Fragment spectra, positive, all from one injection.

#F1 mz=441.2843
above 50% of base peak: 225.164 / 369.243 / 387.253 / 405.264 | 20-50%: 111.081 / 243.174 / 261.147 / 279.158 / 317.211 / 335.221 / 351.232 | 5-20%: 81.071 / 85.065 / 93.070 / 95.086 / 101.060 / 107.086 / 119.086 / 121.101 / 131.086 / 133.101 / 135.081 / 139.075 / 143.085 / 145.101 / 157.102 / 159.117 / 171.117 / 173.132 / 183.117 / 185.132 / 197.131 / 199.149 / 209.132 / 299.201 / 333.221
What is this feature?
Ion formula probably C24H41O7+. (p = 0.69). Retention 261 s.
Peak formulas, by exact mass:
  81.071 = C6H9+
  85.065 = C5H9O+
  93.070 = C7H9+
  95.086 = C7H11+
  101.060 = C5H9O2+
  107.086 = C8H11+
  111.081 = C7H11O+
  119.086 = C9H11+
  131.086 = C10H11+
  135.081 = C9H11O+
  139.075 = C8H11O2+
  143.085 = C11H11+
  145.101 = C11H13+
  157.102 = C12H13+
  159.117 = C12H15+
  171.117 = C13H15+
  173.132 = C13H17+
  183.117 = C14H15+
  185.132 = C14H17+
  199.149 = C15H19+
  209.132 = C16H17+
  225.164 = C17H21+
  351.232 = C24H31O2+
  369.243 = C24H33O3+
  387.253 = C24H35O4+
  405.264 = C24H37O5+

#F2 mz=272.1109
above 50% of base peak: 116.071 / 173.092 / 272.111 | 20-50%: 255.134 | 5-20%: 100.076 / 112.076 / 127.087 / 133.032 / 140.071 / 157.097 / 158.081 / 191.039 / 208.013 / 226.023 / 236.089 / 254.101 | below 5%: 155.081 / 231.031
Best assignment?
Small ions: 158.081 C7H12NO3+, 127.087 C6H11N2O+, 116.071 C5H10NO2+, 112.076 C6H10NO+, 100.076 C5H10NO+. Retention 21 s.

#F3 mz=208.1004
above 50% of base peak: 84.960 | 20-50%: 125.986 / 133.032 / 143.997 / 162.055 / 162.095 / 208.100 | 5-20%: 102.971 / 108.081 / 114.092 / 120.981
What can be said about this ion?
Ion formula probably C8H18NO3S+. The call may need more than this one scan. Much of the strong signal is not assigned to this ion. Retention 22 s.

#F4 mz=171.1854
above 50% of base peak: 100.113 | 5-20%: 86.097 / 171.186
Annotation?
C10H23N2+; most likely C10H22N2 as [M+H]+. No structure assigned. (p = 0.87). Retention 540 s.
Peak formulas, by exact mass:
  86.097 = C5H12N+
  100.113 = C6H14N+
  171.186 = precursor

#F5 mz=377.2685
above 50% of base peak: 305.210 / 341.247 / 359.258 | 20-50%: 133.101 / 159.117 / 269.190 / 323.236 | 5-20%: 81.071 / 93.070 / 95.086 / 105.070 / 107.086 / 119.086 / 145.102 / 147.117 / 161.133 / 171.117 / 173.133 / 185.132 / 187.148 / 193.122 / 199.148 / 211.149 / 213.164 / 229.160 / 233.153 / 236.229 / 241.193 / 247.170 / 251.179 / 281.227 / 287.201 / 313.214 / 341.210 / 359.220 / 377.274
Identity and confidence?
The ion is C23H37O4+. Class: Steroids and steroid derivatives. (p = 0.99). Retention 268 s.
Peak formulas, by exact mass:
  81.071 = C6H9+
  93.070 = C7H9+
  95.086 = C7H11+
  105.070 = C8H9+
  107.086 = C8H11+
  119.086 = C9H11+
  145.102 = C11H13+
  159.117 = C12H15+
  161.133 = C12H17+
  171.117 = C13H15+
  173.133 = C13H17+
  185.132 = C14H17+
  187.148 = C14H19+
  193.122 = C12H17O2+
  199.148 = C15H19+
  213.164 = C16H21+
  229.160 = C16H21O+
  247.170 = C16H23O2+
  281.227 = C21H29+
  287.201 = C19H27O2+
  359.258 = C23H35O3+

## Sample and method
Sample origin: Mus musculus
MS platform: Q Exactive
Sample: treatment: iron-supplemented diet (0.6% Fe); time: day 47; method: C18 reverse phase, ESI positive, Q Exactive, microflow; health: healthy; extract: methanol-water (4:1); material: feces
Title: 09182020 Mouse diet study microflow
Tags: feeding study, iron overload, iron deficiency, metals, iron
